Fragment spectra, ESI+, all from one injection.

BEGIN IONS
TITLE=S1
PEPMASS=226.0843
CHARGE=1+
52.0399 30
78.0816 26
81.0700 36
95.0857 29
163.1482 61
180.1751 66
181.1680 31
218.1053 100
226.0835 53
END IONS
Ion formula C9H17KNO3+; adduct and structure open. Another ion of the same compound would help confirm this. It comes off at 32 s. Collision energy 30.

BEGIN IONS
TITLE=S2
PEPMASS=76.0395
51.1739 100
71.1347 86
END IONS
Ion formula probably C2H6NO2+. A better scan would help confirm this. Some main peaks are unassigned, so the spectrum may be mixed. It comes off at 32 s. Collision energy 30.

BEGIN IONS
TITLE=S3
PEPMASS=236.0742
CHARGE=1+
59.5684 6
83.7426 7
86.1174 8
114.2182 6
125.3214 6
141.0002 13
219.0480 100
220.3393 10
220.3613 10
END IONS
Ion formula probably C12H14NO2S+. Estimated probability 0.87. It comes off at 33 s. Collision energy 30.
Assigned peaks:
141.0002 C6H5O2S+ (C6H9N lost)
219.0480 C12H11O2S+ (NH3 lost)

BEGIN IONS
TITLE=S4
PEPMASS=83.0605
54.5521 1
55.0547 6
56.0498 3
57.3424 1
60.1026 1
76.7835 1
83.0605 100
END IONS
Ion C4H7N2+, likely [M+H]+ of C4H6N2; structure open. It comes off at 34 s. Collision energy 30.

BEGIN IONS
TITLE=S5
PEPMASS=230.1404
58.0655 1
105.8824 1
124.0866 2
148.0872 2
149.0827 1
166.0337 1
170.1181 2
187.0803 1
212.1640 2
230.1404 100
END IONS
Ion formula probably C12H16N5+. A better scan would help confirm this. It comes off at 35 s. Collision energy 30.

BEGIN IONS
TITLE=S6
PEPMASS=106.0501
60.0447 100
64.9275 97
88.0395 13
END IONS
Ion C3H8NO3+, likely [M+H]+ of C3H7NO3; structure open. Class: Carboxylic acids and derivatives. Estimated probability 0.97. It comes off at 36 s. Collision energy 30.
Assigned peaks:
60.0447 C2H6NO+ (CH2O2 lost)
88.0395 C3H6NO2+ (H2O lost)
Ranked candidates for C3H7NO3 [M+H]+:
SERINE, NC(CO)C(=O)O: 0.40
something else: 0.60

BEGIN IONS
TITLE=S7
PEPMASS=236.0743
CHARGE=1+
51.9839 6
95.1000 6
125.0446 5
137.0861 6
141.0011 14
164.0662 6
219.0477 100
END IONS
[M+NH4]+ of C12H10O2S; probably Diphenylsulfone, O=S(=O)(c1ccccc1)c1ccccc1 or a near isomer. Estimated probability 0.78. It comes off at 36 s. Collision energy 30.
Assigned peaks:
141.0011 C6H5O2S+ (C6H9N lost)
219.0477 C12H11O2S+ (NH3 lost)
Ranked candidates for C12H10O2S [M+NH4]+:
Diphenylsulfone, O=S(=O)(c1ccccc1)c1ccccc1: 0.43
something else: 0.57

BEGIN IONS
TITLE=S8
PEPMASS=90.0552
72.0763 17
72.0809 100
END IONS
Ion formula C3H8NO2+; adduct and structure open. A better scan would help confirm this. Some main peaks are unassigned, so the spectrum may be mixed. It comes off at 36 s. Collision energy 30.

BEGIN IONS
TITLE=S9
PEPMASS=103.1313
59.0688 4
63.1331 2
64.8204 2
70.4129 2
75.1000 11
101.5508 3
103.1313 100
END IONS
Ion formula probably C6H16N+. The selected precursor is its M+1 isotope peak. It comes off at 37 s. Collision energy 30.

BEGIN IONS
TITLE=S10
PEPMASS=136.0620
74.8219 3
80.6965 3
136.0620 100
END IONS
Ion formula probably C5H6N5+. A better scan would help confirm this. It comes off at 37 s. Collision energy 30.

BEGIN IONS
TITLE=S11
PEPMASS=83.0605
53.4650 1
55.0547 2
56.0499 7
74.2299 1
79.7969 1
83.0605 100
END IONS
Ion C4H7N2+, likely [M+H]+ of C4H6N2; structure open. Estimated probability 0.93. It comes off at 37 s. Collision energy 30.
Assigned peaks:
56.0499 C3H6N+ (HCN lost)
83.0605 C4H7N2+ (precursor)
Ranked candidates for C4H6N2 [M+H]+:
Fomepizole, Cc1cn[nH]c1: 0.09
4-methylimidazole, Cc1cnc[nH]1: 0.05
N-methylpyrazole, Cn1cccn1: 0.04
5-methyl-1H-pyrazole, Cc1ccn[nH]1: 0.03
1-Methylimidazole, Cn1ccnc1: 0.03
something else: 0.76

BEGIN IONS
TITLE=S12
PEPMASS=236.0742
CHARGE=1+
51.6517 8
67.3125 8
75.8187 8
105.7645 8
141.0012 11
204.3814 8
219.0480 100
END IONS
[M+NH4]+ of C12H10O2S: Diphenylsulfone, O=S(=O)(c1ccccc1)c1ccccc1. Class: Benzene and substituted derivatives. Estimated probability 0.95. It comes off at 40 s. Collision energy 30.
Assigned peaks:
141.0012 C6H5O2S+ (C6H9N lost)
219.0480 C12H11O2S+ (NH3 lost)
Ranked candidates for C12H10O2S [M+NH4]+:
Diphenylsulfone, O=S(=O)(c1ccccc1)c1ccccc1: 0.95
something else: 0.05

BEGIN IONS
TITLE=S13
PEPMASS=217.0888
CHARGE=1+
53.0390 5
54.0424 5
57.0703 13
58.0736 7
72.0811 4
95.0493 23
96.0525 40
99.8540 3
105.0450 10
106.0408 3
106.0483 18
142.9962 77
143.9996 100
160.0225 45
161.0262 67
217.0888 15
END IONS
Reads as magnesium adduct ion (MgC4H16N3O4Na+). Estimated probability 0.55. It comes off at 41 s. Collision energy 30.

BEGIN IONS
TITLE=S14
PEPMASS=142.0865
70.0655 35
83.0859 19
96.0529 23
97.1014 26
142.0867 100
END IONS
Ion C7H12NO2+, likely [M+H]+ of C7H11NO2; structure open. Estimated probability 0.75. The spectrum may be mixed. It comes off at 41 s. Collision energy 30.
Assigned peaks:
70.0655 C4H8N+ (C3H4O2 lost)
83.0859 C6H11+ (CHNO2 lost)
142.0867 C7H12NO2+ (precursor)

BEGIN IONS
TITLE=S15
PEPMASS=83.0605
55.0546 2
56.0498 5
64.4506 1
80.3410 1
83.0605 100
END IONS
Ion C4H7N2+, likely [M+H]+ of C4H6N2; structure open. Estimated probability 0.93. It comes off at 41 s. Collision energy 30.
Assigned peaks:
56.0498 C3H6N+ (HCN lost)
83.0605 C4H7N2+ (precursor)
Ranked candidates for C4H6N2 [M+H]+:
Fomepizole, Cc1cn[nH]c1: 0.19
4-methylimidazole, Cc1cnc[nH]1: 0.05
N-methylpyrazole, Cn1cccn1: 0.04
5-methyl-1H-pyrazole, Cc1ccn[nH]1: 0.03
1-Methylimidazole, Cn1ccnc1: 0.03
something else: 0.66

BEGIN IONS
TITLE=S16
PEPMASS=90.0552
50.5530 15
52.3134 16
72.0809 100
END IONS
Ion formula C3H8NO2+; adduct and structure open. A better scan would help confirm this. Some main peaks are unassigned, so the spectrum may be mixed. It comes off at 42 s. Collision energy 30.

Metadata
Source: Arabidopsis thaliana
Mass spectrometer: Thermo Q Exactive HF hybrid Orbitrap
Material: plant tissue
Method: HILIC amide, positive mode
Project: Arabidopsis Nit1 knockout metabolomics
Accession: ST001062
